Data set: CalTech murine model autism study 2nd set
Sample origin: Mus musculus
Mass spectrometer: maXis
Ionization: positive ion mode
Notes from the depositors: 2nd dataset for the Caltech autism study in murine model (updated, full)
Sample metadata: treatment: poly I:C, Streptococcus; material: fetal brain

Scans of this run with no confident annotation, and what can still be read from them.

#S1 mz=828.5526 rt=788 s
828.5511  999 [C46H80NNaO8P+ (precursor)]; 184.0750  842; 769.4786  489 [C43H71NaO8P+ loss of C3H9N]; 645.4874  412; 146.9825  388 [C2H5NaO4P+]; 646.4846  241; 623.5057  154; 588.5284  99; 86.0966  93 [C5H12N+]; 624.4971  83; 770.4830  82; 125.0027  75; 649.5128  58; 441.2430  57; 645.4044  56; 647.4755  55; 757.5453  51; 771.4998  50 [C43H73NaO8P+ loss of C3H7N]; 185.0763  47; 589.5523  45; 825.5593  39; 824.5369  36
Interpretation: Tentative composition C46H80NNaO8P+. Likely class: Glycerophospholipids.

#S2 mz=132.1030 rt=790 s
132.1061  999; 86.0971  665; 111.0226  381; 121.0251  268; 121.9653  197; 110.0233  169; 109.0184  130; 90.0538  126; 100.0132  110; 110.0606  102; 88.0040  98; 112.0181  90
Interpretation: Mass differences fit CH2O2 to 86.0971. Fragments with one fitting formula: 86.0971 C5H12N+. Commonly read as 86.0971 (leucine or isoleucine immonium), though other structures fit.

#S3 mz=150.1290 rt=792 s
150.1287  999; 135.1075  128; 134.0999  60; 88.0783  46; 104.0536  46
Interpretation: Ion formula C10H16N+; adduct and structure open. A better scan would help confirm this.

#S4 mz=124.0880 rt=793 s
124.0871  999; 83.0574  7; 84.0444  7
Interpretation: Tentative composition C6H10N3+. A better scan would help confirm this.

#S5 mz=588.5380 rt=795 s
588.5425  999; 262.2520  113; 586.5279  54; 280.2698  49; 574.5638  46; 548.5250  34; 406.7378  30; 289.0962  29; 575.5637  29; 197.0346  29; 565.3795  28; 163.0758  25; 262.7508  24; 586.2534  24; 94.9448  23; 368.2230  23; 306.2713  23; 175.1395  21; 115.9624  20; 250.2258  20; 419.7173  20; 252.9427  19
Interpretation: Tentative composition C38H70NO3+.

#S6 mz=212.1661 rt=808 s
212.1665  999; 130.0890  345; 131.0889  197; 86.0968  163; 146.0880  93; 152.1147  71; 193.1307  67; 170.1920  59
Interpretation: Tentative composition C12H22NO2+. A better scan would help confirm this.

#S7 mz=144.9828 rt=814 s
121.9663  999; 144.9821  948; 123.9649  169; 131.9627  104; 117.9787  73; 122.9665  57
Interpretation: Reads as inorganic or metal-containing ion.

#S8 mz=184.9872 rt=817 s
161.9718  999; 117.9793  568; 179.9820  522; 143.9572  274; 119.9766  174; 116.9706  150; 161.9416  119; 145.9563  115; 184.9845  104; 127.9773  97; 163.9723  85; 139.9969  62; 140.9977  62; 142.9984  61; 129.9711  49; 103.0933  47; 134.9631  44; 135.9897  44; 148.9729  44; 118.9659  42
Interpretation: Reads as inorganic or metal-containing ion.

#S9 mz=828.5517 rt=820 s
828.5524  999 [C48H79NO8P+ (precursor)]; 184.0750  600; 146.9821  312; 769.4819  185 [C45H70O8P+ loss of C3H9N]; 645.4936  163; 646.4952  118 [C39H69NO4P+ loss of C9H10O4]; 770.4784  111 [C44H69NO8P+ loss of C4H10]; 86.0949  84; 756.5472  84; 825.5573  81; 824.5505  73; 757.5499  53; 771.4921  53; 691.5229  44; 623.4897  36; 647.4714  36; 207.9955  36; 590.5366  34; 624.4826  34; 697.4786  32; 647.5052  30; 826.5610  30
Interpretation: Tentative composition C48H79NO8P+.

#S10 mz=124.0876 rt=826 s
124.0878  999 [C6H10N3+ (precursor)]; 83.0598  27 [C4H7N2+ loss of C2H3N]; 115.9595  8
Interpretation: Ion formula C6H10N3+; adduct and structure open. A better scan would help confirm this.

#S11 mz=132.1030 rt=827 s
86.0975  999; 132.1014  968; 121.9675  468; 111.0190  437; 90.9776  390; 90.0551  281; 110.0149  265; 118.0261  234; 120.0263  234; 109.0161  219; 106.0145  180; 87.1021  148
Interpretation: Ion formula C6H14NO2+; adduct and structure open. A better scan would help confirm this.

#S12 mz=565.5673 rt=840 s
310.3127  999 [C20H40NO+]; 565.5670  961 [C36H73N2O2+ (precursor)]; 282.2813  956 [C18H36NO+]; 299.3064  252 [C18H39N2O+]; 283.2870  215; 311.3124  183; 562.3241  170; 309.3297  169 [C20H41N2+]; 327.3390  168 [C20H43N2O+]; 281.2969  133 [C18H37N2+]; 328.3386  74; 563.3645  56; 563.3151  48; 300.3120  46
Interpretation: [M+H]+ of C36H72N2O2; a weak lead is N-[2-(hexadecanoylamino)ethyl]octadecanamide, CCCCCCCCCCCCCCCCCC(=O)NCCNC(=O)CCCCCCCCCCCCCCC or something close to it.
Ranked candidates for C36H72N2O2 [M+H]+: N-[2-(hexadecanoylamino)ethyl]octadecanamide, CCCCCCCCCCCCCCCCCC(=O)NCCNC(=O)CCCCCCCCCCCCCCC (0.42); none of these (0.58)

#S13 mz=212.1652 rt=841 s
130.0865  999 [C6H12NO2+ loss of C6H10]; 212.1680  473 [C12H22NO2+ (precursor)]; 131.0681  240; 83.0867  102 [C6H11+ loss of C6H11NO2]; 131.9933  88; 189.0080  85; 153.0457  49
Interpretation: [M+H]+ of C12H21NO2; a weak lead is 1-(cyclohexylamino)cyclopentane-1-carboxylic acid, O=C(O)C1(NC2CCCCC2)CCCC1 or something close to it.
Ranked candidates for C12H21NO2 [M+H]+: 1-(cyclohexylamino)cyclopentane-1-carboxylic acid, O=C(O)C1(NC2CCCCC2)CCCC1 (0.29); none of these (0.71)

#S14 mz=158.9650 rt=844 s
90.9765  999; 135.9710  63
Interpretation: Likely salt cluster ion: C2H2O4Na3+. A better scan would help confirm this.

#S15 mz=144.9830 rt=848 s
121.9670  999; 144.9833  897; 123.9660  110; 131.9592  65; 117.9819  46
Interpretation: Reads as inorganic or metal-containing ion.
